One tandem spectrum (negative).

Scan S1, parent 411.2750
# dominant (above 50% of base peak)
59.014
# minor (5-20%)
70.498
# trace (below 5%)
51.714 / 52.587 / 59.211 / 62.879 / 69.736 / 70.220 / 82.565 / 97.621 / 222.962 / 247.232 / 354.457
Likely formula C23H40O6 ([M-H]-, ion C23H39O6-). (p = 0.88). Collision energy 27.5.
Annotated peaks: 59.014: C2H3O2-

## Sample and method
Study organism: Rosa multiflora
MS platform: Q Exactive
Project: Reference metabolome of Rosa multiflora, several tissues, redundant spectra removed
